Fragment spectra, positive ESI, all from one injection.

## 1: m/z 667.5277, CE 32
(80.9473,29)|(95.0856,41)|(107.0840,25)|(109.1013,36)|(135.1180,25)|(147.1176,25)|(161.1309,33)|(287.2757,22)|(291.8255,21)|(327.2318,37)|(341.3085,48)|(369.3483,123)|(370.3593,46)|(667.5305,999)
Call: Ion formula probably C41H72NaO5+. tR 17.0 min.
Peak formulas, by exact mass: 95.0856: C7H11+; 109.1013: C8H13+; 147.1176: C11H15+; 327.2318: C22H31O2+; 370.3593: C27H46+•; 667.5305: C41H72NaO5+ precursor

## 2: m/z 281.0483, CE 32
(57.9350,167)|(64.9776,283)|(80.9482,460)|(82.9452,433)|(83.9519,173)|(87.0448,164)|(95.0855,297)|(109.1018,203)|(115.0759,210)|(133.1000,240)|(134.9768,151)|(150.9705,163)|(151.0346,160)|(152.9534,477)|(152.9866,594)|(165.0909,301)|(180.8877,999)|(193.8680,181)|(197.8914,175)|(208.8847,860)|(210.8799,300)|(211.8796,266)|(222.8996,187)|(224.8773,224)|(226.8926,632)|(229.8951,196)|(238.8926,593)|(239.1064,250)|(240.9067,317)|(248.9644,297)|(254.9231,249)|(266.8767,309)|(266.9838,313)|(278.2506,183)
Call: Likely inorganic or metal-containing ion. (p = 0.80). tR 17.0 min.

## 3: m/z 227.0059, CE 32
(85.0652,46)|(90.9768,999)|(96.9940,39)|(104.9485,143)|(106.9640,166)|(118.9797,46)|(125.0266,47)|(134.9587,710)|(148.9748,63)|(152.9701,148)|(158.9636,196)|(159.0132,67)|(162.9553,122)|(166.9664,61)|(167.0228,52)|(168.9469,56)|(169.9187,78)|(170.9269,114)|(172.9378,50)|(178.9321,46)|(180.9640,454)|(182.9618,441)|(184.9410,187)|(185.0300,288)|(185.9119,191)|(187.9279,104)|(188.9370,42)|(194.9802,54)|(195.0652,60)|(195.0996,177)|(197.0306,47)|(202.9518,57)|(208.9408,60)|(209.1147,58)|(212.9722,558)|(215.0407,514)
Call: Likely inorganic or metal-containing ion. (p = 0.80) The spectrum may be mixed. tR 17.0 min.

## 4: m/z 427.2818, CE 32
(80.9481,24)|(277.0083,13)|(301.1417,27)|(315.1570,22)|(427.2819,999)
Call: Ion formula probably C25H40NaO4+. Class: Benzene and substituted derivatives. (p = 0.51). tR 17.0 min.
Ranked candidates for C25H40O4 [M+Na]+: 1-O-nonyl 2-O-octan-3-yl benzene-1,2-dicarboxylate, CCCCCCCCCOC(=O)c1ccccc1C(=O)OC(CC)CCCCC 8%; 2-O-nonan-2-yl 1-O-octyl benzene-1,2-dicarboxylate, CCCCCCCCOC(=O)c1ccccc1C(=O)OC(C)CCCCCCC 3%; CC(C)CCCCCCOC(=O)c1ccccc1C(=O)OCCCCCC(C)C 3%; other 86%
Peak formulas, by exact mass: 301.1417: C16H22NaO4+; 315.1570: C17H24NaO4+; 427.2819: C25H40NaO4+ precursor

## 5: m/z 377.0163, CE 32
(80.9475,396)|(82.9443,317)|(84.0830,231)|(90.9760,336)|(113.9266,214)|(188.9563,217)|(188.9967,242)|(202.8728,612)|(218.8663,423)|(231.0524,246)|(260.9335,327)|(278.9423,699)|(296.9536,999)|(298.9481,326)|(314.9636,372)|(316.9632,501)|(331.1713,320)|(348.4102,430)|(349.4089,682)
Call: Likely inorganic or metal-containing ion. (p = 0.80). tR 17.0 min.

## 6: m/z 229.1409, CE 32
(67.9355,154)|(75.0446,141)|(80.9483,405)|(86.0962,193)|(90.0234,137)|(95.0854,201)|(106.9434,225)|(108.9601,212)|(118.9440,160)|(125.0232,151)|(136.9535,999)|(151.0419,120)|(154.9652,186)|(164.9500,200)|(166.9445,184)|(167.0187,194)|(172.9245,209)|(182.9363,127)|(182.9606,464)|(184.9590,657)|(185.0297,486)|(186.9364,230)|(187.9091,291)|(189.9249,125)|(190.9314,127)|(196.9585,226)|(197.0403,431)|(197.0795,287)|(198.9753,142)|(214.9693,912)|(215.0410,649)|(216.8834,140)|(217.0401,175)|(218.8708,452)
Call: Likely inorganic or metal-containing ion. (p = 0.80) The spectrum may be mixed. tR 17.0 min.

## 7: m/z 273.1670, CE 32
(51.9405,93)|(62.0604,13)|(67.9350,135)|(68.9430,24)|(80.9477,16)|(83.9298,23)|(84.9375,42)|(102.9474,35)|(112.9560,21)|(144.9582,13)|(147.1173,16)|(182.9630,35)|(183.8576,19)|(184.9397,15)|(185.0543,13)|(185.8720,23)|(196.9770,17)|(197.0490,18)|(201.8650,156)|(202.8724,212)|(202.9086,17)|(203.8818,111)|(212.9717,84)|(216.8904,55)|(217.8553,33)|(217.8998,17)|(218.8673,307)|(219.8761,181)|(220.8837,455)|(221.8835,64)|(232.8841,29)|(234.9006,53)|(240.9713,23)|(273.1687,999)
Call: Likely inorganic or metal-containing ion. (p = 0.80) The spectrum may be mixed. tR 17.0 min.

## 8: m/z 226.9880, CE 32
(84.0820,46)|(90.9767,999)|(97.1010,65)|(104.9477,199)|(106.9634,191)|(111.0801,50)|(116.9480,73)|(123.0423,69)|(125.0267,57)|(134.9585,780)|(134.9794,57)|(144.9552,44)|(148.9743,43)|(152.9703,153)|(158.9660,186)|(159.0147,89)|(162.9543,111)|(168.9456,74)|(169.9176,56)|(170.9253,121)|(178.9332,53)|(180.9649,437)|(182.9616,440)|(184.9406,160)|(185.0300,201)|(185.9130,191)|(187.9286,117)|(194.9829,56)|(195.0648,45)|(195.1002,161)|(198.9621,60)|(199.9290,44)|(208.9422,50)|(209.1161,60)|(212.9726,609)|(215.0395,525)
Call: Likely inorganic or metal-containing ion. (p = 0.80) The spectrum may be mixed. tR 17.0 min.

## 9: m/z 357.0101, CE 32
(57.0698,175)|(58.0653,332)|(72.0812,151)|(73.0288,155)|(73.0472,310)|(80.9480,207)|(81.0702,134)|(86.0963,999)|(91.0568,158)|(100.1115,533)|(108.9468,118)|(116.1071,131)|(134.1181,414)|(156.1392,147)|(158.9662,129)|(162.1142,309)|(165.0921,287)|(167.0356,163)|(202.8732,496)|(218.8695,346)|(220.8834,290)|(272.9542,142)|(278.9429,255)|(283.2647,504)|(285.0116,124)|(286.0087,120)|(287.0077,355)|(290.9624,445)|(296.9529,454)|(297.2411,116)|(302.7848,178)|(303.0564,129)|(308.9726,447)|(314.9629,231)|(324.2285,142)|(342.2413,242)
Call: Likely inorganic or metal-containing ion. (p = 0.80). tR 17.0 min.

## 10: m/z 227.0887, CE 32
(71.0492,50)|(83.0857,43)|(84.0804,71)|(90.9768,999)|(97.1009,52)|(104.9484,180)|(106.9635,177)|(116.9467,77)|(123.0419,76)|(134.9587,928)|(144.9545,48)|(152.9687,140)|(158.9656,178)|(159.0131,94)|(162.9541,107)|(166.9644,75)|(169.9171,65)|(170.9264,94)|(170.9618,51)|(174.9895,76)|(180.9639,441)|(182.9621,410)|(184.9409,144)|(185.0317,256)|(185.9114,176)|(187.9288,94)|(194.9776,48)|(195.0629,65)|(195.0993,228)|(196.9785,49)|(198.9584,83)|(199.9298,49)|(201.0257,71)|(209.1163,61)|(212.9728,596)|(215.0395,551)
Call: Likely inorganic or metal-containing ion. (p = 0.80) The spectrum may be mixed. tR 17.0 min.

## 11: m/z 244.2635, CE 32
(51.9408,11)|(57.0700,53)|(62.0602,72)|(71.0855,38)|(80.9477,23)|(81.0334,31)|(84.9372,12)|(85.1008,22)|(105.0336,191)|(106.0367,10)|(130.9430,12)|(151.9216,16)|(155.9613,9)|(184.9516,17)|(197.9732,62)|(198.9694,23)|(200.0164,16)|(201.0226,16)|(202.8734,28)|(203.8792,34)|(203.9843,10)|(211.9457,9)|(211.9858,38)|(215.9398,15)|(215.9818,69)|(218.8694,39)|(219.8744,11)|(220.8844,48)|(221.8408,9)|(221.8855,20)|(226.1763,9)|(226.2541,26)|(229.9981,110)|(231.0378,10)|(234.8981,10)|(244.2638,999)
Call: Likely formula C15H33NO ([M+H]+, ion C15H34NO+). tR 17.0 min.

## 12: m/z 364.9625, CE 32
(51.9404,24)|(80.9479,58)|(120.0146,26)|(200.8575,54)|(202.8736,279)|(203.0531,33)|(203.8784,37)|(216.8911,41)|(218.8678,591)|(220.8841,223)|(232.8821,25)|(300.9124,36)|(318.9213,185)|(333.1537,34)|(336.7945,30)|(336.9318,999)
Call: Likely inorganic or metal-containing ion. (p = 0.80). tR 17.0 min.

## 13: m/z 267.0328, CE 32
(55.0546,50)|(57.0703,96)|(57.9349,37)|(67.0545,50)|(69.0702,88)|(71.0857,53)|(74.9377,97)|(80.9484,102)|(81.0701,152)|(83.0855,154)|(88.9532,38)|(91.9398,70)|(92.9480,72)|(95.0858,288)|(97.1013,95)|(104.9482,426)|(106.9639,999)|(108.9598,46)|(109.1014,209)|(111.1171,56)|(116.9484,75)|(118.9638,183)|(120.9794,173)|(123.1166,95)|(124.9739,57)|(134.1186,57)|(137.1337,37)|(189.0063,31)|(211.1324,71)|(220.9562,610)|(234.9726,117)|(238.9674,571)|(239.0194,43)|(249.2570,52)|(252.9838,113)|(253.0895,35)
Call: Likely inorganic or metal-containing ion. (p = 0.80) The spectrum may be mixed. tR 17.0 min.

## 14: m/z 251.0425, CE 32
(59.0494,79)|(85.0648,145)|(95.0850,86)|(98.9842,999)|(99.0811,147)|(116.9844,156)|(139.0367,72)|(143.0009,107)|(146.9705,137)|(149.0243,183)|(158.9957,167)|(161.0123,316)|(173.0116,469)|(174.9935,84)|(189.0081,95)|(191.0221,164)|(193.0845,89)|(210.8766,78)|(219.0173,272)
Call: Likely metal adduct ion. (p = 0.53) The spectrum may be mixed. tR 17.0 min.

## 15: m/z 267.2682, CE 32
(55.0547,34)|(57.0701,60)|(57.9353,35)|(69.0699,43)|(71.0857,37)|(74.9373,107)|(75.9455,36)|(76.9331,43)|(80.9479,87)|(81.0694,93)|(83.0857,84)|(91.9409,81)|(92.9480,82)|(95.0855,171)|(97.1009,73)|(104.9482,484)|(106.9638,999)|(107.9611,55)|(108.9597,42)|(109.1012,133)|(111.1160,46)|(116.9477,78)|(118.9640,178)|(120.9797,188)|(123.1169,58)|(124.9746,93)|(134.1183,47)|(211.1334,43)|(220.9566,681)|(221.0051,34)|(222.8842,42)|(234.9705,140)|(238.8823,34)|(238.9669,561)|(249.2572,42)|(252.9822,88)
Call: Ion formula probably C18H35O+. Much of the strong signal is not assigned to this ion. The spectrum may be mixed. tR 17.0 min.

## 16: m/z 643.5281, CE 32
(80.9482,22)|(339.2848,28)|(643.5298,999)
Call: Ion formula probably C39H72NaO5+. This scan alone may not settle the call. tR 17.0 min.

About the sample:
Sample origin: Homo sapiens
Acquired on: Thermo Q Exactive HF-X Orbitrap
Preparation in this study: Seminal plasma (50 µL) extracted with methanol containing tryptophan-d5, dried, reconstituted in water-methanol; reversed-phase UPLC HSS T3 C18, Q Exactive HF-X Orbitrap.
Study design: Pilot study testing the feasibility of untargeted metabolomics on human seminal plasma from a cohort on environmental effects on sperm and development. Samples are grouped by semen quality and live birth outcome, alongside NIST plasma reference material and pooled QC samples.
Material: seminal plasma
Birth outcome: Live birth
Clinical group: normal semen quality
Sample metadata: seminal quality: NSQ
Dataset: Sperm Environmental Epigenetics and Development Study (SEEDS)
